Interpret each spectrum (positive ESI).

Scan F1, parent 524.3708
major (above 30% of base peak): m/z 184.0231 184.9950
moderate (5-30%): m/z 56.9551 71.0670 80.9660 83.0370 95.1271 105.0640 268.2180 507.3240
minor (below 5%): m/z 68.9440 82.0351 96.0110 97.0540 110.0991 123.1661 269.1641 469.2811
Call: Ion formula probably C26H55NO7P+. Elutes at 28.2 min.

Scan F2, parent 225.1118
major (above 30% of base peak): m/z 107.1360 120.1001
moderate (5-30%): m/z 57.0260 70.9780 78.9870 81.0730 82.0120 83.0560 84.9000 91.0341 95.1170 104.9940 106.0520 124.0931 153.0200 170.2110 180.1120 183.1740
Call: The ion is C12H17O4+. This scan alone may not settle the call. Much of the strong signal is not assigned to this ion. Elutes at 28.1 min.

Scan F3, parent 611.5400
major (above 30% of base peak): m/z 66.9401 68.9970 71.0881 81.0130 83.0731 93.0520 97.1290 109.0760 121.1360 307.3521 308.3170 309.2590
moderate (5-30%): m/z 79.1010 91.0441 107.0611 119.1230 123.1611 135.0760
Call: Ion formula probably C41H71O3+. This scan alone may not settle the call. Much of the strong signal is not assigned to this ion. Elutes at 28.2 min.

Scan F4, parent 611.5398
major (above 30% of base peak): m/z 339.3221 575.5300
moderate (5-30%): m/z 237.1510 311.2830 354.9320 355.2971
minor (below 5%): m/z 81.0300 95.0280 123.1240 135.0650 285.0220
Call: Ion formula probably C41H71O3+. This scan alone may not settle the call. Much of the strong signal is not assigned to this ion. Elutes at 28.1 min.

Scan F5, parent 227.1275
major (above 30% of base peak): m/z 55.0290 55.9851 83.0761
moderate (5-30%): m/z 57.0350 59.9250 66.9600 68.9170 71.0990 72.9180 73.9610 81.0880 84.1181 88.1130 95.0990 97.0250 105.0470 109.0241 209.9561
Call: Ion formula probably C12H19O4+. This scan alone may not settle the call. Much of the strong signal is not assigned to this ion. Elutes at 28.2 min.

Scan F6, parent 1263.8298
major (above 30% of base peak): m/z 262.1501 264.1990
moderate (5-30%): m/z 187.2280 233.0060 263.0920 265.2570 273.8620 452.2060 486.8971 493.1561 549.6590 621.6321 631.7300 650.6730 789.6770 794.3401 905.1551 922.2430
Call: Ion formula probably C65H119N2O21+. This scan alone may not settle the call. Elutes at 28.1 min.

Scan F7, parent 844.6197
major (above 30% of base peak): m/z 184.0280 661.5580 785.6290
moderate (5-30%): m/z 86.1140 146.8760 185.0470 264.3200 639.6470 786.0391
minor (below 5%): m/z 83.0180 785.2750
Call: Ion formula probably C48H88NNaO7P+. This scan alone may not settle the call. Elutes at 28.2 min.

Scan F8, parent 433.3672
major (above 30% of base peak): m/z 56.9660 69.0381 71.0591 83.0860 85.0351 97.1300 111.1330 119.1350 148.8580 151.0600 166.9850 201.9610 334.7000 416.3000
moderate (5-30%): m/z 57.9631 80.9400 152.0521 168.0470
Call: Unknown. Elutes at 28.2 min.

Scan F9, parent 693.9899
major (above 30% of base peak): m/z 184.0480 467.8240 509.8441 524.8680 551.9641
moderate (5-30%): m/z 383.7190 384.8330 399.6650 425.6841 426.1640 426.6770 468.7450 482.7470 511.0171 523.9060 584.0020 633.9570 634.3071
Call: Reads as inorganic or metal-containing ion. Estimated probability 0.65. Elutes at 28.2 min.

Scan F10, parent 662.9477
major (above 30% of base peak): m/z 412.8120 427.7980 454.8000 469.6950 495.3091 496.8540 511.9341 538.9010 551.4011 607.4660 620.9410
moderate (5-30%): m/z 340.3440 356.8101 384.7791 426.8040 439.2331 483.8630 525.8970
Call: Reads as inorganic or metal-containing ion. Estimated probability 0.65. Elutes at 28.2 min.

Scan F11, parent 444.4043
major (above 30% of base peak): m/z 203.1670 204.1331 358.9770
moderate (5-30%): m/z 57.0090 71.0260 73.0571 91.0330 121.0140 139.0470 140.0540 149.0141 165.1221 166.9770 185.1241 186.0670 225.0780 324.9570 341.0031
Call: Ion formula probably C26H54NO4+. Much of the strong signal is not assigned to this ion. Elutes at 28.2 min.

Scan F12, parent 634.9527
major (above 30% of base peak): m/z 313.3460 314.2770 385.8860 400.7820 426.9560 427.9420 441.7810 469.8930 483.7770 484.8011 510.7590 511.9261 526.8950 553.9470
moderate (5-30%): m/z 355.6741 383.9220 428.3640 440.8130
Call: Reads as inorganic or metal-containing ion. Estimated probability 0.65. Elutes at 28.2 min.

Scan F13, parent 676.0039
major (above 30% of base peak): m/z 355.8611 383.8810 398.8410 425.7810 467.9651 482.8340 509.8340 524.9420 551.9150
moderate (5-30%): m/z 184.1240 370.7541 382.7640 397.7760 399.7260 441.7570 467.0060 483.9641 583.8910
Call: Reads as inorganic or metal-containing ion. Estimated probability 0.65. Elutes at 28.1 min.

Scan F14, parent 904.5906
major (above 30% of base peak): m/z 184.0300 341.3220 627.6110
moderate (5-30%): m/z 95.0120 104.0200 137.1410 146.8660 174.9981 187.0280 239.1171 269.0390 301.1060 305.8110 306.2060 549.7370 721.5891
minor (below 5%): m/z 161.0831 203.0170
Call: Ion formula probably C47H87NO13P+. Elutes at 28.2 min.

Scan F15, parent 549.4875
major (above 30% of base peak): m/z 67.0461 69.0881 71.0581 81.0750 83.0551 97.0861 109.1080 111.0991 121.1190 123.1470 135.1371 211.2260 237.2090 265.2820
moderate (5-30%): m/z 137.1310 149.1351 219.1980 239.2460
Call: The ion is C35H65O4+. This scan alone may not settle the call. Elutes at 28.2 min.

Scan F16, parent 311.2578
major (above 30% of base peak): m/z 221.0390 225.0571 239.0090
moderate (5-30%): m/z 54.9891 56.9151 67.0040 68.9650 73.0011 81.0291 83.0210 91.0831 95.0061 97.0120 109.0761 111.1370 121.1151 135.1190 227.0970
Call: The ion is C19H35O3+. This scan alone may not settle the call. Much of the strong signal is not assigned to this ion. Elutes at 28.1 min.

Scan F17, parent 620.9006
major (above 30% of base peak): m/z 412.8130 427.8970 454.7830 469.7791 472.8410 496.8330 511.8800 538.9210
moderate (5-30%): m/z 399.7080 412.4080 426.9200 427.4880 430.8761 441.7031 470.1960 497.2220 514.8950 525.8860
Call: Reads as inorganic or metal-containing ion. Estimated probability 0.65. Elutes at 28.2 min.

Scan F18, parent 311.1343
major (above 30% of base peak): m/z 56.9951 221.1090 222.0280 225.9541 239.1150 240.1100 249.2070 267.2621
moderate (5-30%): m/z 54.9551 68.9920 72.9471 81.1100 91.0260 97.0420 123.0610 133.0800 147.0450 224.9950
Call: Reads as siloxane background ion. This scan alone may not settle the call. Estimated probability 0.93. Elutes at 28.2 min.

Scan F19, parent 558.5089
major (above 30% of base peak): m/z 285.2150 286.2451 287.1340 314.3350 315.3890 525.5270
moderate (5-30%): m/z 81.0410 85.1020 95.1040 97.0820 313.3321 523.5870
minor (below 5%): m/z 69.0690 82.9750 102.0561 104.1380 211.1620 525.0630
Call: Ion formula probably C33H68NO5+. Much of the strong signal is not assigned to this ion. Elutes at 28.1 min.

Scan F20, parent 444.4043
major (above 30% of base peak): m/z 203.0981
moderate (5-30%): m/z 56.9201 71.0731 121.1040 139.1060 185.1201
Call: The ion is C26H54NO4+. This scan alone may not settle the call. Much of the strong signal is not assigned to this ion. Elutes at 28.2 min.

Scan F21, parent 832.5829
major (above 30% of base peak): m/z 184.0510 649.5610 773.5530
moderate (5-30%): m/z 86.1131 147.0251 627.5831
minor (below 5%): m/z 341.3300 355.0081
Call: The ion is C46H84NNaO8P+. This scan alone may not settle the call. Elutes at 28.1 min.

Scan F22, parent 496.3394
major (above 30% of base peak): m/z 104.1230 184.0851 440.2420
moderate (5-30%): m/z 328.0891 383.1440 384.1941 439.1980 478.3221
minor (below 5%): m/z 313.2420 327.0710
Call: Ion formula probably C24H51NO7P+. Elutes at 28.2 min.

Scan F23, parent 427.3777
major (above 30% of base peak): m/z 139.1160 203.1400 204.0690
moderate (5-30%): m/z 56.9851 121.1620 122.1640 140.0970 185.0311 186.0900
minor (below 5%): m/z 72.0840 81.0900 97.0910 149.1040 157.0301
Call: The ion is C26H51O4+. This scan alone may not settle the call. Much of the strong signal is not assigned to this ion. Elutes at 28.2 min.

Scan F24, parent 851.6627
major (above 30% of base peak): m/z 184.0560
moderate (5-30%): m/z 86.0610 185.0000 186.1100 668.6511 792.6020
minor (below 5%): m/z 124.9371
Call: Ion formula probably C49H92N2O7P+. Another ion of the same compound would help confirm this. Elutes at 28.2 min.

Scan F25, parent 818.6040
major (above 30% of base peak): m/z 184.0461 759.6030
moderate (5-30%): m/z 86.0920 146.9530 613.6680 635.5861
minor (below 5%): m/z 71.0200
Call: Ion formula probably C48H85NO7P+. This scan alone may not settle the call. Elutes at 28.2 min.

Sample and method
Sample origin: Homo sapiens
Acquired on: Orbitrap Eclipse
This injection: method: MS/MS in quadrupole linear ion trap; material: plasma (NIST SRM 1950 reference material)
Project: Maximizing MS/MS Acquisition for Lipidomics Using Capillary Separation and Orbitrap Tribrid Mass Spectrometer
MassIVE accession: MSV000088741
